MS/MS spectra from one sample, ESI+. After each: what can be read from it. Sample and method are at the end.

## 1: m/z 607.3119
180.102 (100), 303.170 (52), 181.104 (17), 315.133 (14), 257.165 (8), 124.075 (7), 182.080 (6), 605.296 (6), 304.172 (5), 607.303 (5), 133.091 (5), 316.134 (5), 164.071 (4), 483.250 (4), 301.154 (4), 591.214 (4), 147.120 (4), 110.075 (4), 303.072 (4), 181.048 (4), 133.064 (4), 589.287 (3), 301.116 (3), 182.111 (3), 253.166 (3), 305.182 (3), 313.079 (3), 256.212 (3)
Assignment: C33H43N4O7+; most likely C33H42N4O7 as [M+H]+. No structure assigned. Class: Tetrapyrroles and derivatives. Confidence 0.84. Retention time: 5.5 min.
Peak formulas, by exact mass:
  124.075 = C7H10NO+
  164.071 = C9H10NO2+
  180.102 = C10H14NO2+
  182.080 = C9H12NO3+
  257.165 = C16H21N2O+
  301.154 = C17H21N2O3+
  303.170 = C17H23N2O3+
  315.133 = C17H19N2O4+

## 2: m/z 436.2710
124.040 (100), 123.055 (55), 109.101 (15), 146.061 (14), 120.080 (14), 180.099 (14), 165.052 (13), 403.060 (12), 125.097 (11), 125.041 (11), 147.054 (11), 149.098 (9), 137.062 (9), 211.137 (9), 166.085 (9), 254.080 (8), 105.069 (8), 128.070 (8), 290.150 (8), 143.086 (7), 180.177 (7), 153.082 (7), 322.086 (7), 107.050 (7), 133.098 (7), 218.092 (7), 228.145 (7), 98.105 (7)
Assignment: Low-mass fragments fit 143.086 C11H11+, 125.097 C8H13O+, 124.040 C6H6NO2+, 109.101 C8H13+, 107.050 C7H7O+. Retention time: 5.5 min.

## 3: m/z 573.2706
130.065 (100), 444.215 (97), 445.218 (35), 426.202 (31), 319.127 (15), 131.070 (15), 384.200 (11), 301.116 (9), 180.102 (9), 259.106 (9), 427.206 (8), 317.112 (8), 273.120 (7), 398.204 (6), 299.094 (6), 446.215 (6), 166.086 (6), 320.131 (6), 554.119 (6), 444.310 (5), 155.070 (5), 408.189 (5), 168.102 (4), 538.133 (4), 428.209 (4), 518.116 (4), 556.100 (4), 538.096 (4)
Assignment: Best ion formula, uncertain: C32H37N4O6+. Confidence 0.61. Retention time: 5.5 min.
Peak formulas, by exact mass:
  130.065 = C9H8N+
  155.070 = C8H11O3+
  166.086 = C9H12NO2+
  168.102 = C9H14NO2+
  180.102 = C10H14NO2+
  259.106 = C14H15N2O3+
  273.120 = C10H17N4O5+
  317.112 = C16H17N2O5+
  319.127 = C16H19N2O5+
  398.204 = C22H28N3O4+ loss of C10H9NO2
  408.189 = C23H26N3O4+ loss of C9H11NO2
  426.202 = C23H28N3O5+ loss of C9H9NO

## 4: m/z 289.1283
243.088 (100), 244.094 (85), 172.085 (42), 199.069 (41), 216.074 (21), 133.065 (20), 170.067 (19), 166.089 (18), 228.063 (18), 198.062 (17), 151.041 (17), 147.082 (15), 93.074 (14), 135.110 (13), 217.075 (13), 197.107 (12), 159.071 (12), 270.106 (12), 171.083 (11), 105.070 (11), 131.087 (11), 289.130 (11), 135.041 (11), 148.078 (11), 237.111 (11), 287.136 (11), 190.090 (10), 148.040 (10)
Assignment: Mass differences fit C2H6O to 243.088. Low-mass fragments fit 105.070 C8H9+. Retention time: 5.6 min.

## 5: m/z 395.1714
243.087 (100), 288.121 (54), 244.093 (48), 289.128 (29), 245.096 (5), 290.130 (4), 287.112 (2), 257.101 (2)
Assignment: Best ion formula, uncertain: C21H23N4O4+. Confidence 0.53. Retention time: 5.6 min.
Peak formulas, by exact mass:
  243.087 = C12H11N4O2+ loss of C9H12O2
  289.128 = C14H17N4O3+ loss of C7H6O

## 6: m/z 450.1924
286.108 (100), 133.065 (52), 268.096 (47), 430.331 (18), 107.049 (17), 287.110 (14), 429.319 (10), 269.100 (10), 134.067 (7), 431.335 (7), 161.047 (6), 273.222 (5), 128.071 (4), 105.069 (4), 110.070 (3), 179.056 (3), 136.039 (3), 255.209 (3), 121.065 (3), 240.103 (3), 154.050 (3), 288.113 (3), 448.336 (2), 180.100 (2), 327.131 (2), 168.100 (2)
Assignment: Best ion formula, uncertain: C26H28NO6+. Confidence 0.76. Retention time: 5.7 min.
Peak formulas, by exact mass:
  107.049 = C7H7O+
  128.071 = C6H10NO2+
  133.065 = C9H9O+
  268.096 = C16H14NO3+ loss of C10H14O3
  286.108 = C16H16NO4+ loss of C10H12O2

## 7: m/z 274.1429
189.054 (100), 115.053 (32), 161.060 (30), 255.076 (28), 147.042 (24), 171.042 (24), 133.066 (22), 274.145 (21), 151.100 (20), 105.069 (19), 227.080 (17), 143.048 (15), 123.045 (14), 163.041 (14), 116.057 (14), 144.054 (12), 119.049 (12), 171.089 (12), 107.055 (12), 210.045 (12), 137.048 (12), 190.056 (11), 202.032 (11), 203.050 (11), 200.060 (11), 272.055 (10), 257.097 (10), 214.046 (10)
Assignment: C16H20NO3+; most likely C16H19NO3 as [M+H]+. No structure assigned. Confidence 0.83. Retention time: 5.7 min.
Peak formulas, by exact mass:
  105.069 = C8H9+ loss of C8H11NO3
  115.053 = C9H7+ loss of C7H13NO3
  119.049 = C8H7O+ loss of C8H13NO2
  123.045 = C7H7O2+ loss of C9H13NO
  143.048 = C10H7O+ loss of C6H13NO2
  161.060 = C10H9O2+ loss of C6H11NO
  171.042 = C11H7O2+ loss of C5H13NO
  189.054 = C11H9O3+ loss of C5H11N
  274.145 = C16H20NO3+ precursor
Structure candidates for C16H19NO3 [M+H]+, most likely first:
  O=C(C=CC=Cc1ccc(O)c(O)c1)N1CCCCC1, p=0.21
  something else, p=0.79

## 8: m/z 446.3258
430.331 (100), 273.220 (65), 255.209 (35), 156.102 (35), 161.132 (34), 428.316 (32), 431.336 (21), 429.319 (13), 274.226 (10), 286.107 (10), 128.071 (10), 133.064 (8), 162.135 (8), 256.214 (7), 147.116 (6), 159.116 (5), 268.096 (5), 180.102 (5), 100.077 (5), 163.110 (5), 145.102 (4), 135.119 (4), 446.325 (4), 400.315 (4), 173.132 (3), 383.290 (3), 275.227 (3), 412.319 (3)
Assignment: Composition C27H44NO4+; not identified further. Class: Steroids and steroid derivatives. Confidence 1.00. Retention time: 5.7 min.
Peak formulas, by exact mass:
  100.077 = C5H10NO+
  128.071 = C6H10NO2+
  133.064 = C9H9O+
  145.102 = C11H13+
  147.116 = C11H15+
  156.102 = C8H14NO2+
  159.116 = C12H15+
  161.132 = C12H17+
  163.110 = C11H15O+
  180.102 = C10H14NO2+
  255.209 = C19H27+ loss of C8H17NO4
  273.220 = C19H29O+ loss of C8H15NO3
  428.316 = C27H42NO3+ loss of H2O
  446.325 = C27H44NO4+ precursor

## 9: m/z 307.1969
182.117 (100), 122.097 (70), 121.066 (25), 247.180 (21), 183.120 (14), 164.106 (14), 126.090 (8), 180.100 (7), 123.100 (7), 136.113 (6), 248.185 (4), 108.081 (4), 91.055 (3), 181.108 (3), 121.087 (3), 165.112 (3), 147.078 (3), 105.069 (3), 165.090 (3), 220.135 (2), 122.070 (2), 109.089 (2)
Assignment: Low-mass fragments fit 136.113 C9H14N+, 122.097 C8H12N+. Retention time: 5.7 min.

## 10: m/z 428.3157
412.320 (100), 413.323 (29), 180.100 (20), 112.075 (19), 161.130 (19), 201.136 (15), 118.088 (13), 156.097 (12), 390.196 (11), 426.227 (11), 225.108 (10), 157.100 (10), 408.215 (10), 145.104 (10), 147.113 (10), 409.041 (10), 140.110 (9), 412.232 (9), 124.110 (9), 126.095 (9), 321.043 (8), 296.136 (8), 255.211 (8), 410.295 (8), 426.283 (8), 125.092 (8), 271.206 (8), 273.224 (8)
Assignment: Best ion formula, uncertain: C27H42NO3+. Retention time: 5.7 min.

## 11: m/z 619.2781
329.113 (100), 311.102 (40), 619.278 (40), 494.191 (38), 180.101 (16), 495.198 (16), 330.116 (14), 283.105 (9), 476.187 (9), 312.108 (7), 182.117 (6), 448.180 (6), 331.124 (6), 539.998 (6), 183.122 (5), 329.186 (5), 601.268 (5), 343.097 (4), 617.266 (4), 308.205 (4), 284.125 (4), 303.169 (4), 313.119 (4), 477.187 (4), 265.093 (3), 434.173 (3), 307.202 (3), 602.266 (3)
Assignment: C33H39N4O8+; most likely C33H38N4O8 as [M+H]+. No structure assigned. Class: Tetrapyrroles and derivatives. Confidence 0.89. Retention time: 5.7 min.
Peak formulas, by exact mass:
  180.101 = C10H14NO2+
  182.117 = C10H16NO2+
  183.122 = C8H15N4O+
  303.169 = C17H23N2O3+
  311.102 = C17H15N2O4+
  312.108 = C14H18NO7+
  329.113 = C17H17N2O5+
  329.186 = C19H25N2O3+
  343.097 = C22H15O4+
  476.187 = C31H26NO4+ loss of C2H13N3O4
  494.191 = C26H28N3O7+ loss of C7H11NO
  495.198 = C28H31O8+ loss of C5H8N4
  601.268 = C33H37N4O7+ loss of H2O
  619.278 = C33H39N4O8+ precursor

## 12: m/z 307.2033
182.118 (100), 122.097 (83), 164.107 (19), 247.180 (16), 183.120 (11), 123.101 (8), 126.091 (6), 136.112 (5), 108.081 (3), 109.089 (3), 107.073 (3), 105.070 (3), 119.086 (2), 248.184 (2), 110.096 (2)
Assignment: Best ion formula, uncertain: C17H27N2O3+. Confidence 0.51. Retention time: 5.7 min.
Peak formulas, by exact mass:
  122.097 = C8H12N+ loss of C9H15NO3
  126.091 = C7H12NO+ loss of C10H15NO2
  136.112 = C9H14N+ loss of C8H13NO3
  164.107 = C10H14NO+ loss of C7H13NO2
  182.118 = C10H16NO2+ loss of C7H11NO
  247.180 = C15H23N2O+ loss of C2H4O2

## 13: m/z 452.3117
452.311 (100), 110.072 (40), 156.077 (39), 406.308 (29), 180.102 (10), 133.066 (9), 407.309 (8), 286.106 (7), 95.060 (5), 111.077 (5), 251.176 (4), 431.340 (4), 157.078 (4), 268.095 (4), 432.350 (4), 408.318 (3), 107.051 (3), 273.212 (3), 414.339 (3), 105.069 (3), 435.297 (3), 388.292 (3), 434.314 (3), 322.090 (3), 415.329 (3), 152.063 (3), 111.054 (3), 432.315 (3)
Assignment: C24H42N3O5+; most likely C24H41N3O5 as [M+H]+. No structure assigned. Confidence 0.75. Retention time: 5.8 min.
Peak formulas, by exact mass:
  95.060 = C5H7N2+
  105.069 = C8H9+
  110.072 = C5H8N3+
  156.077 = C6H10N3O2+
  180.102 = C10H14NO2+
  251.176 = C14H23N2O2+
  406.308 = C23H40N3O3+ loss of CH2O2
  408.318 = C23H42N3O3+ loss of CO2
  452.311 = C24H42N3O5+ precursor
Structure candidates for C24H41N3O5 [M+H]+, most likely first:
  O=C(O)CCCCCCCCCCCCCCCCC(=O)NC(Cc1cnc[nH]1)C(=O)O (in silico), p=0.11
  something else, p=0.89

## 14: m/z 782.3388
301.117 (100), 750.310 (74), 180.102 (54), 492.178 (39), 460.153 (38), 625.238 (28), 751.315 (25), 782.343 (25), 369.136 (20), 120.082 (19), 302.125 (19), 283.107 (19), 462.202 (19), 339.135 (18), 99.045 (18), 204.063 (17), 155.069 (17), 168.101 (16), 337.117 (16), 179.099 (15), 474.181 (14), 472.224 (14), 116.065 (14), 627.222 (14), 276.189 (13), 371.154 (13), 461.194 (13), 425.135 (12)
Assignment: Mass differences fit CH4O to 750.310. Low-mass fragments fit 120.082 C8H10N+, 99.045 C5H7O2+. Commonly read as 120.082 (phenylalanine immonium), though other structures fit. Retention time: 5.8 min.

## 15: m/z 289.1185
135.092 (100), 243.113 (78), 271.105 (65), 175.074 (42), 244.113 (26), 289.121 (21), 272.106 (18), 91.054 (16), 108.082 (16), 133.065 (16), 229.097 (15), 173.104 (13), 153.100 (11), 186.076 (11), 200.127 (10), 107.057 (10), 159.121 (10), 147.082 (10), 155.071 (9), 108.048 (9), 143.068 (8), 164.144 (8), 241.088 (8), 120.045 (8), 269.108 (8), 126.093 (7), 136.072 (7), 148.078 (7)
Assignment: [M+H]+ of C15H16N2O4; best candidate, uncertain: Apaziquone, Cn1c(C=CCO)c(CO)c2c1C(=O)C=C(N1CC1)C2=O. Confidence 0.67. Retention time: 5.8 min.
Peak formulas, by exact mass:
  91.054 = C7H7+ loss of C8H10N2O4
  108.082 = C7H10N+ loss of C8H7NO4
  120.045 = C7H6NO+ loss of C8H11NO3
  133.065 = C9H9O+ loss of C6H8N2O3
  135.092 = C8H11N2+ loss of C7H6O4
  155.071 = C8H11O3+ loss of C7H6N2O
  175.074 = C11H11O2+ loss of C4H6N2O2
  186.076 = C8H12NO4+ loss of C7H5N
  229.097 = C13H13N2O2+ loss of C2H4O2
  243.113 = C14H15N2O2+ loss of CH2O2
  271.105 = C15H15N2O3+ loss of H2O
  289.121 = C15H17N2O4+ precursor
Structure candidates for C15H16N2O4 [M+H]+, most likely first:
  Apaziquone, Cn1c(C=CCO)c(CO)c2c1C(=O)C=C(N1CC1)C2=O, p=0.67
  (3,5,6-trimethylpyrazin-2-yl)methyl 3,4-dihydroxybenzoate, Cc1nc(C)c(COC(=O)c2ccc(O)c(O)c2)nc1C, p=0.06
  something else, p=0.27

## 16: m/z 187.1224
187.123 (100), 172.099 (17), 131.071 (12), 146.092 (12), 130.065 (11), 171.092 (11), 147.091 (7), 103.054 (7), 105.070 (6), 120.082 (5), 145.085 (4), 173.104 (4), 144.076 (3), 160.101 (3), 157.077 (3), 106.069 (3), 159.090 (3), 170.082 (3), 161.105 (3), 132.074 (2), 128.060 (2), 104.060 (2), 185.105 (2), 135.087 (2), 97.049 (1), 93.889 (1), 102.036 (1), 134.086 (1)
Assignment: Best ion formula, uncertain: C12H15N2+. This spectrum alone may not be enough to confirm it. Confidence 0.76. Retention time: 5.8 min.
Peak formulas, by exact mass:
  103.054 = C8H7+ loss of C4H8N2
  105.070 = C8H9+ loss of C4H6N2
  120.082 = C8H10N+ loss of C4H5N
  130.065 = C9H8N+ loss of C3H7N
  147.091 = C9H11N2+ loss of C3H4
  157.077 = C10H9N2+ loss of C2H6
  171.092 = C11H11N2+ loss of CH4
  187.123 = C12H15N2+ precursor

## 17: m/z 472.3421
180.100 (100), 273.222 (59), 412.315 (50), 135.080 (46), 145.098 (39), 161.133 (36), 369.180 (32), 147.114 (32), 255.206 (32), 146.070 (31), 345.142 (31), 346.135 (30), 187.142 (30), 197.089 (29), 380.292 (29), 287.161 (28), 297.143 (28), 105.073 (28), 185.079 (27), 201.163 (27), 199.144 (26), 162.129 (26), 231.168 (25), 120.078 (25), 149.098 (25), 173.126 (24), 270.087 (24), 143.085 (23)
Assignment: Best ion formula, uncertain: C29H46NO4+. Much of the strong signal is not assigned to this ion. Retention time: 5.9 min.

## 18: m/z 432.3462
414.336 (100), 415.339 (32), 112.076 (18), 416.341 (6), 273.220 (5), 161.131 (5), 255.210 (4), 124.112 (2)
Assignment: [M+H]+ of C27H45NO3; a weak lead is CC1CNC2C(C)C3C(CC4C5CCC6CC(O)CCC6(C)C5CCC43C)OC2(O)C1 or something close to it. Class: Steroids and steroid derivatives. Confidence 0.51. Retention time: 5.9 min.
Peak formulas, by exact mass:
  112.076 = C6H10NO+
  273.220 = C19H29O+ loss of C8H17NO2
  414.336 = C27H44NO2+ loss of H2O
Structure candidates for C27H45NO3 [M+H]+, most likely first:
  CC1CNC2C(C)C3C(CC4C5CCC6CC(O)CCC6(C)C5CCC43C)OC2(O)C1, p=0.35
  CC1CNC2(CC1O)OC1CC3C4CCC5CC(O)CCC5(C)C4CCC3(C)C1C2C, p=0.06
  Peimine, CC1CCC2N(C1)CC1C3CC4C(CC(O)C5CC(O)CCC54C)C3CCC1C2(C)O, p=0.03
  something else, p=0.56

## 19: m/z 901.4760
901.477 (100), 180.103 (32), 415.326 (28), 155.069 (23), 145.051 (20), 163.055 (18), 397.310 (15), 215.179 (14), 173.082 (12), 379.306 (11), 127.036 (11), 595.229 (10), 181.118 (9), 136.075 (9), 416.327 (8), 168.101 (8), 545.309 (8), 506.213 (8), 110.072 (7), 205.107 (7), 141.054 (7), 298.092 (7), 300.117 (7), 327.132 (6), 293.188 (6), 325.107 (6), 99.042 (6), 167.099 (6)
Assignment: Best ion formula, uncertain: C45H73O18+. Retention time: 5.9 min.

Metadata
Organisms in the study include: Homo sapiens, Rattus norvegicus
Mass spectrometer: maXis
Preparation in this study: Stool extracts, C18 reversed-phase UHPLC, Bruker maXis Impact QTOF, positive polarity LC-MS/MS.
Material: stool
Method: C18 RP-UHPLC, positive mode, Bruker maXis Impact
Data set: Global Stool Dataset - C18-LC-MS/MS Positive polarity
